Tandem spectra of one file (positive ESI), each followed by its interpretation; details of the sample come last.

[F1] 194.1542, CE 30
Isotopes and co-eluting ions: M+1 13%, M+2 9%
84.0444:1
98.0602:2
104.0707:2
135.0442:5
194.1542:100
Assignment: Ion formula C12H20NO+; adduct and structure open. This ion alone may not settle the call. Retention time: 0.3 min.

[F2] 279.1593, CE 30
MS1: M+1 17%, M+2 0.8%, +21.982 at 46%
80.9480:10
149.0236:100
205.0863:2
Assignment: Ion C16H23O4+, likely [M+H]+ of C16H22O4; structure open. Class: Benzene and substituted derivatives. Estimated probability 1.00. Retention time: 0.4 min.
Possible structures for C16H22O4 [M+H]+ (probability): 30% Dibutyl phthalate, CCCCOC(=O)c1ccccc1C(=O)OCCCC; 6% Diisobutyl phthalate, CC(C)COC(=O)c1ccccc1C(=O)OCC(C)C; 64% none of these

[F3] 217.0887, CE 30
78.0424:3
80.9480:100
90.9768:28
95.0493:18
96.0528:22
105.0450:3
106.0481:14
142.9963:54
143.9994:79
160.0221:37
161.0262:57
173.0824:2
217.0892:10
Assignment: Mass differences fit C4H8 to 161.0262. Low-mass fragments fit 95.0493 C6H7O+. Retention time: 0.3 min.

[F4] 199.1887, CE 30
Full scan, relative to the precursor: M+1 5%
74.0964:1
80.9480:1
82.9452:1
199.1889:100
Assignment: Ion formula probably C12H24NO+. What was isolated is the M+1 isotope of that ion. Retention time: 0.3 min.

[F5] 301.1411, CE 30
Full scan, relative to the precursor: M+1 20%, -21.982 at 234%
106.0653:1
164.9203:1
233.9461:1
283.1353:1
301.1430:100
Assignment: Ion formula C16H22NaO4+; adduct and structure open. This ion alone may not settle the call. Retention time: 0.3 min.

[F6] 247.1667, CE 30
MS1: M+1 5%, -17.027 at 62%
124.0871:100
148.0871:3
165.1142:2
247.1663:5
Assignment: Ion formula probably C12H19N6+. Estimated probability 0.74. Retention time: 0.4 min.

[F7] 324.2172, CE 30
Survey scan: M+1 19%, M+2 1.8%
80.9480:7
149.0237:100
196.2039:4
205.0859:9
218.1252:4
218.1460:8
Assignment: Ion formula probably C18H30NO4+. Estimated probability 0.68. Retention time: 0.3 min.

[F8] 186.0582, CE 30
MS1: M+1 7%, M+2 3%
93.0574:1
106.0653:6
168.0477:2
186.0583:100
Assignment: Ion formula probably C8H12NO2S+. The call may need more than this one scan. Estimated probability 0.59. Retention time: 0.3 min.

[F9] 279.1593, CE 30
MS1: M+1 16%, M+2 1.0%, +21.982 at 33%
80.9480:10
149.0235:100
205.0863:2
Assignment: Tentatively Dibutyl phthalate, CCCCOC(=O)c1ccccc1C(=O)OCCCC or a related isomer (C16H22O4, [M+H]+). Class: Benzene and substituted derivatives. Estimated probability 0.52. Retention time: 0.3 min.
Possible structures for C16H22O4 [M+H]+ (probability): 47% Dibutyl phthalate, CCCCOC(=O)c1ccccc1C(=O)OCCCC; 53% none of these

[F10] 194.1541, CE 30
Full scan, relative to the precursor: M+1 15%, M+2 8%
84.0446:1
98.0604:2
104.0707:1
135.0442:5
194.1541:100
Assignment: Ion formula C12H20NO+; adduct and structure open. This ion alone may not settle the call. Retention time: 0.3 min.

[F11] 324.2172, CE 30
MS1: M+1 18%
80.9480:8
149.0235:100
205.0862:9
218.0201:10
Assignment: Ion C18H30NO4+, likely [M+NH4]+ of C18H26O4; structure open. Class: Benzene and substituted derivatives. Estimated probability 0.98. Retention time: 0.3 min.
Possible structures for C18H26O4 [M+NH4]+ (probability): 12% 1-O-butyl 2-O-hexyl benzene-1,2-dicarboxylate, CCCCCCOC(=O)c1ccccc1C(=O)OCCCC; 88% none of these

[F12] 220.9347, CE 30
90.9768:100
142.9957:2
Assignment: Likely inorganic or metal-containing ion. This scan alone may not settle the call. Estimated probability 0.78. Retention time: 0.3 min.

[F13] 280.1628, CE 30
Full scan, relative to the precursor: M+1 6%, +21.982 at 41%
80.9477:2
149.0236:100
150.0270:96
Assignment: Ion C16H23O4+, likely [M+H]+ of C16H22O4; structure open. Class: Benzene and substituted derivatives. What was isolated is the M+1 isotope of that ion. Estimated probability 0.71. Retention time: 0.3 min.

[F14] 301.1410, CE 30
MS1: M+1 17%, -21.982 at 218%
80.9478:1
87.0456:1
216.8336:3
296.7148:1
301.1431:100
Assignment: Ion formula C16H22NaO4+; adduct and structure open. This ion alone may not settle the call. Retention time: 0.3 min.

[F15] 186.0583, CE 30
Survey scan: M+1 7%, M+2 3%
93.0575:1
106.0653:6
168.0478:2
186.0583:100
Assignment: Ion formula probably C8H12NO2S+. The call may need more than this one scan. Estimated probability 0.79. Retention time: 0.3 min.

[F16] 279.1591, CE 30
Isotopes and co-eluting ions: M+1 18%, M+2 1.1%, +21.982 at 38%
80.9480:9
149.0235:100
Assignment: Tentatively Dibutyl phthalate, CCCCOC(=O)c1ccccc1C(=O)OCCCC or a related isomer (C16H22O4, [M+H]+). Class: Benzene and substituted derivatives. Estimated probability 0.52. Retention time: 0.3 min.
Possible structures for C16H22O4 [M+H]+ (probability): 41% Dibutyl phthalate, CCCCOC(=O)c1ccccc1C(=O)OCCCC; 8% Diisobutyl phthalate, CC(C)COC(=O)c1ccccc1C(=O)OCC(C)C; 6% Octyl hydrogen phthalate, CCCCCCCCOC(=O)c1ccccc1C(=O)O; 45% none of these

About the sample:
Source: Arabidopsis thaliana
MS platform: Thermo Q Exactive HF hybrid Orbitrap
Method: lipidomics, CSH C18, positive mode
Material: plant tissue
Study: Arabidopsis Nit1 knockout metabolomics
